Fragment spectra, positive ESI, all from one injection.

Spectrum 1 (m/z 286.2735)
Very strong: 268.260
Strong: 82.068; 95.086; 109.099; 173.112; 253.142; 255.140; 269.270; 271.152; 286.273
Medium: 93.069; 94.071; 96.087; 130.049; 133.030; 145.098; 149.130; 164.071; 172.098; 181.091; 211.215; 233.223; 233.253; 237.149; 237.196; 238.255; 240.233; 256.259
Likely formula C17H35NO2 ([M+H]+, ion C17H36NO2+). Elutes at 4.0 min.

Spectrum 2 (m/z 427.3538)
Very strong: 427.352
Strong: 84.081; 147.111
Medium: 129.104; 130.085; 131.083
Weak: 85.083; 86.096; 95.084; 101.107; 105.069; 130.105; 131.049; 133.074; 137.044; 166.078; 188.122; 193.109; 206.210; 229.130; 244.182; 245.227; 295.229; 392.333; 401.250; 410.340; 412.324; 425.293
Likely formula C24H46N2O4 ([M+H]+, ion C24H47N2O4+). Elutes at 3.8 min.
Annotated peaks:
- 427.352 = C24H47N2O4+ (precursor)
- 147.111 = C6H15N2O2+
- 131.049 = C9H7O+
- 130.085 = C6H12NO2+
- 105.069 = C8H9+
- 101.107 = C5H13N2+
- 95.084 = C7H11+
- 86.096 = C5H12N+
- 84.081 = C5H10N+
Ranked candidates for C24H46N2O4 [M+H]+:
- 6-(dodecanoylamino)-2-(hexanoylamino)hexanoic acid, CCCCCCCCCCCC(=O)NCCCCC(NC(=O)CCCCC)C(=O)O (30%)
- 2-acetamido-6-(hexadecanoylamino)hexanoic acid, CCCCCCCCCCCCCCCC(=O)NCCCCC(NC(C)=O)C(=O)O (8%)
- 6-amino-2-[di(nonanoyl)amino]hexanoic acid, CCCCCCCCC(=O)N(C(=O)CCCCCCCC)C(CCCCN)C(=O)O (6%)
- 2-[[(1S)-5-amino-1-carboxypentyl]amino]octadec-9-enoic acid, CCCCCCCCC=CCCCCCCC(NC(CCCCN)C(=O)O)C(=O)O (4%)
- something else (52%)

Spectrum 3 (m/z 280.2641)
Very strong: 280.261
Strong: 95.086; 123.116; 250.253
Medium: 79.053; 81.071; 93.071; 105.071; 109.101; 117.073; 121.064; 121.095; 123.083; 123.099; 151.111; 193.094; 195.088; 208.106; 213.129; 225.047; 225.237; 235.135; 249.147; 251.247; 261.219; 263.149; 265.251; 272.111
A weak lead: FA 18:2 amide, C18H33NO, [M+H]+. Elutes at 4.0 min.

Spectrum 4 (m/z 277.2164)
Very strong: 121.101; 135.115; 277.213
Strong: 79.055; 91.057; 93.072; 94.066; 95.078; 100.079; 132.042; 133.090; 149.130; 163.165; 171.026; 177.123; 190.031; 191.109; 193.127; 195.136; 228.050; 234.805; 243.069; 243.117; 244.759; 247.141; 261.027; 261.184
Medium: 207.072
By mass alone: 121.101 C9H13+. Elutes at 4.4 min.

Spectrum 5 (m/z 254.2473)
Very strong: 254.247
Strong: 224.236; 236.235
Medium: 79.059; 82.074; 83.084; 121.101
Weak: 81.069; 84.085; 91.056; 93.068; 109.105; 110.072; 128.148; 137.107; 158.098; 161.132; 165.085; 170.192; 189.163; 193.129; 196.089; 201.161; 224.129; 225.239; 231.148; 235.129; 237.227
Ion formula C16H32NO+; adduct and structure open. Elutes at 3.7 min.

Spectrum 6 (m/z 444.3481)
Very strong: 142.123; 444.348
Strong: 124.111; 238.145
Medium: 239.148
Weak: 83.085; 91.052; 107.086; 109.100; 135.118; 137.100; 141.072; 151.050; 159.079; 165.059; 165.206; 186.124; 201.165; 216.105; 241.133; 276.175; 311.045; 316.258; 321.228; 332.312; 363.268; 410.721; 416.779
Tentative composition C28H46NO3+. Elutes at 4.3 min.
Annotated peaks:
- 444.348 = C28H46NO3+ (precursor)
- 363.268 = C26H35O+ (loss of C2H11NO2)
- 238.145 = C13H20NO3+
- 142.123 = C8H16NO+
- 124.111 = C8H14N+
- 107.086 = C8H11+
- 83.085 = C6H11+

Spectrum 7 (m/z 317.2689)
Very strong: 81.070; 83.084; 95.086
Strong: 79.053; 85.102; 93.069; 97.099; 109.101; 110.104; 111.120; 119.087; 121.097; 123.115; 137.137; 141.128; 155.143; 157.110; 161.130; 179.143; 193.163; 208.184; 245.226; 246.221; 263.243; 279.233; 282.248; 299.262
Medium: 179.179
Ion formula C18H37O4+; adduct and structure open. Much of the strong signal is not assigned to this ion. Elutes at 4.4 min.

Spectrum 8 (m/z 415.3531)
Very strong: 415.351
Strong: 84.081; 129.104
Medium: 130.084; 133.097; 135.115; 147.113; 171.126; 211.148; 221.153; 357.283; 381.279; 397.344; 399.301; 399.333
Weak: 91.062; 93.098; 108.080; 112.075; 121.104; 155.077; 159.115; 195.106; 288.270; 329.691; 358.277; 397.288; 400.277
Precursor loses H2O to 397.344. By mass alone: 108.080 C7H10N+, 84.081 C5H10N+. Often a marker: 84.081 (lysine or pipecolate immonium); isomers are possible. Elutes at 4.2 min.

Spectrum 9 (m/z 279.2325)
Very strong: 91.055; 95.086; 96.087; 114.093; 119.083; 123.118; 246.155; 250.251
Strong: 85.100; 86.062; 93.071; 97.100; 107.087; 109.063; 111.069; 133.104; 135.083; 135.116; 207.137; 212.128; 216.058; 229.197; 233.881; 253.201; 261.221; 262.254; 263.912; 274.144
Tentative composition C18H31O2+. Much of the strong signal is not assigned to this ion. Elutes at 4.0 min.

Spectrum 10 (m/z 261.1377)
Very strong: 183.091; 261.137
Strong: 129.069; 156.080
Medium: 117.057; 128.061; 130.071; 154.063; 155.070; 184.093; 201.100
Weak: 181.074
Tentatively 2,5-dibenzylpyrazine, c1ccc(Cc2cnc(Cc3ccccc3)cn2)cc1 or a related isomer (C18H16N2, [M+H]+). Elutes at 4.2 min.
Annotated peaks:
- 261.137 = C18H17N2+ (precursor)
- 183.091 = C12H11N2+ (loss of C6H6)
- 156.080 = C11H10N+
- 129.069 = C10H9+
- 128.061 = C10H8+•
Ranked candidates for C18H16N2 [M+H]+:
- 2,5-dibenzylpyrazine, c1ccc(Cc2cnc(Cc3ccccc3)cn2)cc1 (37%)
- 4,6-dibenzylpyrimidine, c1ccc(Cc2cc(Cc3ccccc3)ncn2)cc1 (4%)
- something else (59%)

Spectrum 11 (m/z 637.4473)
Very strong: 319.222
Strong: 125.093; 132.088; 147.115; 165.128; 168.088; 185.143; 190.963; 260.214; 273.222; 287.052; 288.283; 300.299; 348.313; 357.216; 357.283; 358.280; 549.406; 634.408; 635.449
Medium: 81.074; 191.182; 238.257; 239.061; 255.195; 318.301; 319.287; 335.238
Ion formula C40H61O6+; adduct and structure open. This scan alone may not settle the call. Much of the strong signal is not assigned to this ion. Elutes at 4.2 min.

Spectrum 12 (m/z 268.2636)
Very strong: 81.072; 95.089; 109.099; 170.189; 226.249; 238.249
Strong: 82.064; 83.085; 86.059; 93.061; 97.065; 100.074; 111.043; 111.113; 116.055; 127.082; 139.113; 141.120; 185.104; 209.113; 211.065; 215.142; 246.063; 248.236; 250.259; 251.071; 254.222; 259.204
By mass alone: 170.189 C11H24N+, 97.065 C6H9O+, 83.085 C6H11+, 82.064 C5H8N+. Elutes at 4.0 min.

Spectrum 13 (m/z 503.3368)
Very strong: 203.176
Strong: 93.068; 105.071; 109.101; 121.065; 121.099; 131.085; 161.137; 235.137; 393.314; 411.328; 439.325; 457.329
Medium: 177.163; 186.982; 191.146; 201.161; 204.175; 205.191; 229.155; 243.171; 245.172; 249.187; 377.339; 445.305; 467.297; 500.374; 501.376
Tentative composition C30H47O6+. Much of the strong signal is not assigned to this ion. Elutes at 4.1 min.

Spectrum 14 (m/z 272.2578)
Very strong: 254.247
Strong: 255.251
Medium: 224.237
A weak lead: SPB 16:1;O2, C16H33NO2, [M+H]+. Elutes at 3.7 min.
Annotated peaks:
- 254.247 = C16H32NO+ (loss of H2O)
- 224.237 = C15H30N+ (loss of CH4O2)

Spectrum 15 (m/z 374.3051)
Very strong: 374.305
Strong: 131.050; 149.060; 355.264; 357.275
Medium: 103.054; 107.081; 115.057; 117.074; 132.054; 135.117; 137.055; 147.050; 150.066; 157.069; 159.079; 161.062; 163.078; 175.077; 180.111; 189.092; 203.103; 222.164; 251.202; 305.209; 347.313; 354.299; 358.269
Ion formula C24H40NO2+; adduct and structure open. Elutes at 4.3 min.

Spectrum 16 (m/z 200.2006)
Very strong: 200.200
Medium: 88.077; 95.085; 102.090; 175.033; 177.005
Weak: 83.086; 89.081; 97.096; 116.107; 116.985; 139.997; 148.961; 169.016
Likely formula C12H25NO ([M+H]+, ion C12H26NO+). Elutes at 4.4 min.

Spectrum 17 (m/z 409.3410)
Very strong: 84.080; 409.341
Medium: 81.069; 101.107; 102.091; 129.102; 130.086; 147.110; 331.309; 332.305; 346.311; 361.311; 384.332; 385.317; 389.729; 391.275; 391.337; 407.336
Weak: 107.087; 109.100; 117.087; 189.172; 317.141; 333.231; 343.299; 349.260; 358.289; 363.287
Likely formula C24H44N2O3 ([M+H]+, ion C24H45N2O3+). Elutes at 4.4 min.
Annotated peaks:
- 363.287 = C23H39O3+ (loss of CH6N2)
- 346.311 = C23H40NO+ (loss of CH5NO2)
- 331.309 = C22H39N2+ (loss of C2H6O3)
- 130.086 = C6H12NO2+
- 129.102 = C6H13N2O+
- 109.100 = C8H13+
- 102.091 = C5H12NO+
- 101.107 = C5H13N2+
- 84.080 = C5H10N+
- 81.069 = C6H9+

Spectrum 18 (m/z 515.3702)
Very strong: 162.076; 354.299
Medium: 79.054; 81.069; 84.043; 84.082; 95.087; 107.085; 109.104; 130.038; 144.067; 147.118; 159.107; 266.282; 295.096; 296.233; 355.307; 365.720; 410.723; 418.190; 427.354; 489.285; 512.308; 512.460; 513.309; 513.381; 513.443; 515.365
By mass alone: 107.085 C8H11+, 81.069 C6H9+, 79.054 C6H7+. Elutes at 4.3 min.

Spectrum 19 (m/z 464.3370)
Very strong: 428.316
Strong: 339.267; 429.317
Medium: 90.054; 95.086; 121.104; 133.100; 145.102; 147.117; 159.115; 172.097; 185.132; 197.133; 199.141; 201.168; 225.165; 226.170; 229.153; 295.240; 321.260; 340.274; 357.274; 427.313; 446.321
Ion formula C27H46NO5+; adduct and structure open. Likely class: Steroids and steroid derivatives. This scan alone may not settle the call. Elutes at 3.8 min.
Annotated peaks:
- 428.316 = C27H42NO3+ (loss of 2 H2O)
- 339.267 = C24H35O+
- 197.133 = C15H17+
- 185.132 = C14H17+
- 172.097 = C8H14NO3+
- 159.115 = C12H15+
- 147.117 = C11H15+
- 133.100 = C10H13+
- 95.086 = C7H11+
- 90.054 = C3H8NO2+

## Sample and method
Species: Homo sapiens
Mass spectrometer: maXis
Sample metadata: material: feces; extract: methanol-water (1:1); method: reverse phase C18, ESI positive, maXis II; clinical group: healthy
Dataset: twin study
MassIVE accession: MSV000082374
